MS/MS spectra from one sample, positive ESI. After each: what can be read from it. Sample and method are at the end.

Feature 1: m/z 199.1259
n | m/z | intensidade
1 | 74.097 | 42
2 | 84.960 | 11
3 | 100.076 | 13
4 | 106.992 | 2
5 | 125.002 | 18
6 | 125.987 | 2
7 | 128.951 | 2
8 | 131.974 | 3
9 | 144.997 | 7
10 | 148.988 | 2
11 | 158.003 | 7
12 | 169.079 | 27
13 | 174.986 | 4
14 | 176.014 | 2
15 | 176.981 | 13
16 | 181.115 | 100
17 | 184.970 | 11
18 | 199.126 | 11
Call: Mass differences fit H2O to 181.115. Retention 0.3 min.

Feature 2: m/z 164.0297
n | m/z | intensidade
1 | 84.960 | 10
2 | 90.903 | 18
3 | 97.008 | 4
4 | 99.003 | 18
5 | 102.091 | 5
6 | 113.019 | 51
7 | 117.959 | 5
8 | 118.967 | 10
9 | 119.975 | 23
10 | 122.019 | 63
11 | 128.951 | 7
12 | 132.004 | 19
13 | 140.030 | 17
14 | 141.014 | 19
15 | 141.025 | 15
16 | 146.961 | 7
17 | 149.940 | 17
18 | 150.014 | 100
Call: Mass differences fit CH4O to 132.004, C2H2O to 122.019. Retention 0.3 min.

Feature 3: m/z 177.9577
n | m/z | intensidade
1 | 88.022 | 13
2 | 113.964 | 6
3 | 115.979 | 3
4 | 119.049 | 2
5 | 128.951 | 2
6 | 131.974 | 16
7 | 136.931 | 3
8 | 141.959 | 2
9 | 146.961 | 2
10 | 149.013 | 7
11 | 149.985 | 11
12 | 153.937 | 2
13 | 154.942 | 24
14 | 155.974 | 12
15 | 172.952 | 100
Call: Reads as inorganic or metal-containing ion. Retention 0.3 min.

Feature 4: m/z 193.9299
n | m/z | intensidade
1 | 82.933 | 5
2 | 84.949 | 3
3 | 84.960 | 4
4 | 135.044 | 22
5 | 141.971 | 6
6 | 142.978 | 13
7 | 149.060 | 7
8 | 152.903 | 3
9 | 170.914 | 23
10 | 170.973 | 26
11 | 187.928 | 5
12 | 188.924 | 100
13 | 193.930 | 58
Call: Reads as inorganic or metal-containing ion. Retention 0.3 min.

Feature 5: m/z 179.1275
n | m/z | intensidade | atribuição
1 | 58.066 | 14 | 
2 | 59.050 | 100 | C3H7O+
3 | 88.021 | 8 | 
4 | 91.054 | 7 | C7H7+ (loss of CH12O4)
5 | 96.938 | 4 | 
6 | 103.075 | 20 | C5H11O2+ (loss of C3H8O2)
7 | 112.065 | 3 | 
8 | 119.049 | 18 | 
9 | 132.959 | 6 | 
10 | 132.969 | 6 | 
11 | 150.980 | 6 | 
12 | 155.975 | 23 | 
13 | 174.985 | 43 | 
14 | 179.127 | 7 | precursor
Call: Best ion formula, uncertain: C8H19O4+. The call may need more than this one scan. Retention 1.2 min.
Chance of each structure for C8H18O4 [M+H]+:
- 2-(2-(2-ethoxyethoxy)ethoxy)ethanol, COCCOCCOCCOC: 20%
- not listed: 80%

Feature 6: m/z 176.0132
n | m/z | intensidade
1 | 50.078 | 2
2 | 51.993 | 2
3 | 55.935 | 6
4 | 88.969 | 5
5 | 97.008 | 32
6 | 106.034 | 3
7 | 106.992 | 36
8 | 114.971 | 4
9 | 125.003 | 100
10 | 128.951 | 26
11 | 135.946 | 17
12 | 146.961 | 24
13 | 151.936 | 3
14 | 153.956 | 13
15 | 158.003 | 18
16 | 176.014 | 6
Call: Tentative formulas, best first: C4H6N3O3S+, score 0.12. Mass differences fit H2O to 158.003. Retention 1.7 min.

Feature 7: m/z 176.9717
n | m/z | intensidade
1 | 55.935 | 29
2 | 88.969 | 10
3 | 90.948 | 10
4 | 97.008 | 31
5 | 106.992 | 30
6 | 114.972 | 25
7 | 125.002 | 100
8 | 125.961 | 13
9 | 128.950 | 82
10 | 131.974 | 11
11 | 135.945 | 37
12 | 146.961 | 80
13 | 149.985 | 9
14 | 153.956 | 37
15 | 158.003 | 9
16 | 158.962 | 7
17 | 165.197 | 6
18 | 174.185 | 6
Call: Reads as inorganic or metal-containing ion. Retention 2.6 min.

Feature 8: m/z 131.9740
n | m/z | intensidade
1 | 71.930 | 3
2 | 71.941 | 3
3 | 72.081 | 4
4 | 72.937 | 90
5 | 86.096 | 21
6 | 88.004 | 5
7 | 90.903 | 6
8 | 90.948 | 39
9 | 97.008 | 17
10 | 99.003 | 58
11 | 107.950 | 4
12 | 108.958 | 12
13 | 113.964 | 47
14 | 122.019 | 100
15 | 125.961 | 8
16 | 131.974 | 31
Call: Reads as inorganic or metal-containing ion. Retention 2.9 min.

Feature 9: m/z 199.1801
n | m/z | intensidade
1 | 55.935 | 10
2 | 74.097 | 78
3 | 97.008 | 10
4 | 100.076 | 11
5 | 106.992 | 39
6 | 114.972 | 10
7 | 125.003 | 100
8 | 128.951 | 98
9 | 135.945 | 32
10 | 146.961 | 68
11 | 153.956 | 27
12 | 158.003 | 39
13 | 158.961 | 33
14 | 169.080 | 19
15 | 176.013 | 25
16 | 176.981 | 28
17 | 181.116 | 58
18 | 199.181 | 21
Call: C11H23N2O+; most likely C11H22N2O as [M+H]+. No structure assigned. Much of the strong signal is not assigned to this ion. Retention 3.9 min.

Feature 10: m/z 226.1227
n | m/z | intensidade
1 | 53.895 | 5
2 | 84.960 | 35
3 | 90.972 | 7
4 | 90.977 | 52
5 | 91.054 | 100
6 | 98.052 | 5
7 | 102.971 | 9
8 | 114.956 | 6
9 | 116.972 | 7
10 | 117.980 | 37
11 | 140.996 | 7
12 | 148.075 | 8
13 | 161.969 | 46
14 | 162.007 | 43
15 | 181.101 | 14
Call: Best ion formula, uncertain: C15H16NO+. Much of the strong signal is not assigned to this ion. Retention 6.1 min.

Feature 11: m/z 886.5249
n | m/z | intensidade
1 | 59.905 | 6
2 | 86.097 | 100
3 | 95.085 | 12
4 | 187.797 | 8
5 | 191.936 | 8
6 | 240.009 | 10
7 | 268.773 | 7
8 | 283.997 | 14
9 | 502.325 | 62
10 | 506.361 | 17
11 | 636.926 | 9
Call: Not annotated. Retention 8.0 min.

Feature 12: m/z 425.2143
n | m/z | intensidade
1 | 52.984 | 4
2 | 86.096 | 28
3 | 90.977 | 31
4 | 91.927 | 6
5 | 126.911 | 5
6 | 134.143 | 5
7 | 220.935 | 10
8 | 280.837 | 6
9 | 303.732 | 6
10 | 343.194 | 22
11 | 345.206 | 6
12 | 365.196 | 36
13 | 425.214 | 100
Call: Tentatively CC(C)C(=O)Nc1nc2c(ncn2C2CC(OC(=O)C(C)C)C(CO)O2)c(=O)[nH]1 (C18H25N5O6, [M+NH4]+). Retention 8.3 min.

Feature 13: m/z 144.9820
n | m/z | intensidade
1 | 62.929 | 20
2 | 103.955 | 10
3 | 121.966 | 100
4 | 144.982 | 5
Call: Reads as inorganic or metal-containing ion. Retention 9.5 min.

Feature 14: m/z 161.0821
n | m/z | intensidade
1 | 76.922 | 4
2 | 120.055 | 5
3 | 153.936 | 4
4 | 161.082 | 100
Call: Best ion formula, uncertain: C8H9N4+. Retention 9.8 min.

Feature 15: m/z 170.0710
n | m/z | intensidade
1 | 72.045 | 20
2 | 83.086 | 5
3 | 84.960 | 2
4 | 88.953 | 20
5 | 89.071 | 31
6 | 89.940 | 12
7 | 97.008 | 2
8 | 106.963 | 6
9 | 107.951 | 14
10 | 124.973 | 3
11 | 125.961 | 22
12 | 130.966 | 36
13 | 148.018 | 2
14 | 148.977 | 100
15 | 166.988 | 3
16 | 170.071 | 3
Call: Unknown. Retention 13.2 min.

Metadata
MS platform: Q Exactive
Run type: pooled QC
Method: Kinetex 2.6 um C18
Data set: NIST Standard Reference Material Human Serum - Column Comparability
Tags: GNPS, NIST, Serum, Chromatography
